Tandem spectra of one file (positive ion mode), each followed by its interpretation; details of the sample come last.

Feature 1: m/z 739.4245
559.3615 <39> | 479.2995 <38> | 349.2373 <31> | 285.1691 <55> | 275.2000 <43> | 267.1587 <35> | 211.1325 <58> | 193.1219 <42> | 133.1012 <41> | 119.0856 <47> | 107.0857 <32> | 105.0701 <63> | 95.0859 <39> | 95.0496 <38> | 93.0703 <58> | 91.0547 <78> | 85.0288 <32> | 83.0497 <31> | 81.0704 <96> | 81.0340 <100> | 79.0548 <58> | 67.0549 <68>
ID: Best ion formula, uncertain: C39H63O13+. Energy setting: 27.5.
Peak assignments: 479.2995 C27H43O7+ | 349.2373 C21H33O4+ | 285.1691 C15H25O5+ | 275.2000 C18H27O2+ | 267.1587 C15H23O4+ | 211.1325 C12H19O3+ | 193.1219 C12H17O2+ | 133.1012 C10H13+ | 119.0856 C9H11+ | 107.0857 C8H11+ | 105.0701 C8H9+ | 95.0859 C7H11+ | 95.0496 C6H7O+ | 93.0703 C7H9+ | 91.0547 C7H7+ | 85.0288 C4H5O2+ | 83.0497 C5H7O+ | 81.0704 C6H9+ | 81.0340 C5H5O+ | 79.0548 C6H7+ | 67.0549 C5H7+

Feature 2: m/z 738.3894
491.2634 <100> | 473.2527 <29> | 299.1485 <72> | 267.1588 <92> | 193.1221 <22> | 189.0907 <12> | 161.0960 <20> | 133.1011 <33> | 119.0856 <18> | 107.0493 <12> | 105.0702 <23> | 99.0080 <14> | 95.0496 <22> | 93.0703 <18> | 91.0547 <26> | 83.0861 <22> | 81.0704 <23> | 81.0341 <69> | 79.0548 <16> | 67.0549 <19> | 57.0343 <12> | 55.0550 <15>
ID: Best ion formula, uncertain: C34H60NO16+. Energy setting: 27.5.
Peak assignments: 299.1485 C15H23O6+ | 267.1588 C15H23O4+ | 193.1221 C12H17O2+ | 189.0907 C12H13O2+ | 161.0960 C11H13O+ | 133.1011 C10H13+ | 119.0856 C9H11+ | 107.0493 C7H7O+ | 105.0702 C8H9+ | 99.0080 C4H3O3+ | 95.0496 C6H7O+ | 93.0703 C7H9+ | 91.0547 C7H7+ | 83.0861 C6H11+ | 81.0704 C6H9+ | 81.0341 C5H5O+ | 79.0548 C6H7+ | 67.0549 C5H7+ | 57.0343 C3H5O+ | 55.0550 C4H7+

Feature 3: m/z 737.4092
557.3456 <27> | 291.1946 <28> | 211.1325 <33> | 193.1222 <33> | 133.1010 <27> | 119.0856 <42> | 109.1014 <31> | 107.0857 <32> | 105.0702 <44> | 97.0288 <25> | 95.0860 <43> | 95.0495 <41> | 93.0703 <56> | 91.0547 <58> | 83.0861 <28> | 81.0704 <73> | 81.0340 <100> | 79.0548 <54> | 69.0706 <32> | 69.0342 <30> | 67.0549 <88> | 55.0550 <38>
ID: Best ion formula, uncertain: C39H61O13+. Energy setting: 27.5.
Peak assignments: 211.1325 C12H19O3+ | 193.1222 C12H17O2+ | 133.1010 C10H13+ | 119.0856 C9H11+ | 109.1014 C8H13+ | 107.0857 C8H11+ | 105.0702 C8H9+ | 97.0288 C5H5O2+ | 95.0860 C7H11+ | 95.0495 C6H7O+ | 93.0703 C7H9+ | 91.0547 C7H7+ | 83.0861 C6H11+ | 81.0704 C6H9+ | 81.0340 C5H5O+ | 79.0548 C6H7+ | 69.0706 C5H9+ | 69.0342 C4H5O+ | 67.0549 C5H7+ | 55.0550 C4H7+

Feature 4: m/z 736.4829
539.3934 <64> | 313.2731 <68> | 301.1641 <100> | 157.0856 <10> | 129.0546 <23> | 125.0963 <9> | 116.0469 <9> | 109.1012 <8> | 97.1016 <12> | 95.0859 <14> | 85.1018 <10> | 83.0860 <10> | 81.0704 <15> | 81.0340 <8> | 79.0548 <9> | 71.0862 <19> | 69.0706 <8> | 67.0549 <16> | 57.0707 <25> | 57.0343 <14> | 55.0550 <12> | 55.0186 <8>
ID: Ranked ion formulas (unconfirmed): C37H70NO13+ (score 0.43, explains 73%). Small ions: 157.0856 C8H13O3+, 129.0546 C6H9O3+, 125.0963 C8H13O+, 109.1012 C8H13+, 97.1016 C7H13+, 95.0859 C7H11+, 85.1018 C6H13+, 83.0860 C6H11+, 81.0704 C6H9+, 81.0340 C5H5O+, 79.0548 C6H7+. Energy setting: 27.5.

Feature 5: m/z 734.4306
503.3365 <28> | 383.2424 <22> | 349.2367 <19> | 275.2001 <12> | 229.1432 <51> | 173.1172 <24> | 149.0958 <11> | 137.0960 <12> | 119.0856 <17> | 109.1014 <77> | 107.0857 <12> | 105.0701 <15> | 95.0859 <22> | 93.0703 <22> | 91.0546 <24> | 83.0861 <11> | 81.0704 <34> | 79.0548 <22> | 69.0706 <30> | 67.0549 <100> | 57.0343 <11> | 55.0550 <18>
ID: C36H64NO14+; most likely C36H60O14 as [M+NH4]+. No structure assigned. Energy setting: 27.5.
Peak assignments: 383.2424 C21H35O6+ | 349.2367 C21H33O4+ | 275.2001 C18H27O2+ | 229.1432 C12H21O4+ | 173.1172 C9H17O3+ | 149.0958 C10H13O+ | 137.0960 C9H13O+ | 119.0856 C9H11+ | 109.1014 C8H13+ | 107.0857 C8H11+ | 105.0701 C8H9+ | 95.0859 C7H11+ | 93.0703 C7H9+ | 91.0546 C7H7+ | 83.0861 C6H11+ | 81.0704 C6H9+ | 79.0548 C6H7+ | 69.0706 C5H9+ | 67.0549 C5H7+ | 57.0343 C3H5O+ | 55.0550 C4H7+

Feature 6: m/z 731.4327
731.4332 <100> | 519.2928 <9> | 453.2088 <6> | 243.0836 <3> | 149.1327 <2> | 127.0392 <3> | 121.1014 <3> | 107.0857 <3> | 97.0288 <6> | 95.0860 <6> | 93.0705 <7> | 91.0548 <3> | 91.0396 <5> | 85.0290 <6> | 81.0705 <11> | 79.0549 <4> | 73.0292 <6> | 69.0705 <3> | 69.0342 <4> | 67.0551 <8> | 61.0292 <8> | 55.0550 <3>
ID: C39H64NaO11+; most likely C39H64O11 as [M+Na]+. No structure assigned. Energy setting: 27.5.
Peak assignments: 731.4332 C39H64NaO11+ (precursor) | 519.2928 C27H44NaO8+ | 453.2088 C21H34NaO9+ | 243.0836 C9H16NaO6+ | 149.1327 C11H17+ | 127.0392 C6H7O3+ | 121.1014 C9H13+ | 107.0857 C8H11+ | 97.0288 C5H5O2+ | 95.0860 C7H11+ | 93.0705 C7H9+ | 91.0548 C7H7+ | 91.0396 C3H7O3+ | 85.0290 C4H5O2+ | 81.0705 C6H9+ | 79.0549 C6H7+ | 73.0292 C3H5O2+ | 69.0705 C5H9+ | 69.0342 C4H5O+ | 67.0551 C5H7+ | 61.0292 C2H5O2+ | 55.0550 C4H7+

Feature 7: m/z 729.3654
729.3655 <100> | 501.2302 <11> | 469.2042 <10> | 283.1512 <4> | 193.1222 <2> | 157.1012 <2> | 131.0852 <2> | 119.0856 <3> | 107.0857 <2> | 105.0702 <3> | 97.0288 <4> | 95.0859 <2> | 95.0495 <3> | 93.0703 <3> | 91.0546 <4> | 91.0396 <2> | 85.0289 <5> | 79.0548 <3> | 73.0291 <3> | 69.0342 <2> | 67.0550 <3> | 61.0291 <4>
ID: Ranked ion formulas (unconfirmed): C34H58NaO15+ (score 0.32, explains 82%). Small ions: 157.1012 C12H13+, 131.0852 C10H11+, 119.0856 C9H11+, 107.0857 C8H11+, 105.0702 C8H9+, 97.0288 C5H5O2+, 95.0859 C7H11+, 95.0495 C6H7O+, 93.0703 C7H9+, 91.0546 C7H7+, 91.0396 C3H7O3+, 85.0289 C4H5O2+, 79.0548 C6H7+. Energy setting: 27.5.

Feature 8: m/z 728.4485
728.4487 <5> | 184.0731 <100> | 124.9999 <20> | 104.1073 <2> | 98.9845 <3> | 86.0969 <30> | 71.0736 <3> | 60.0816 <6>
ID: A weak lead: PS 32:4, C38H66NO10P, [M+H]+. Energy setting: 27.5.
Peak assignments: 728.4487 C38H67NO10P+ (precursor) | 184.0731 C5H15NO4P+ | 124.9999 C2H6O4P+ | 86.0969 C5H12N+ | 60.0816 C3H10N+

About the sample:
Organism listed for the study: Quercus aliena var. acutiserrata
MS platform: Q Exactive
Study: Reference metabolome of Quercus aliena var. acutiserrata, several tissues, redundant spectra removed
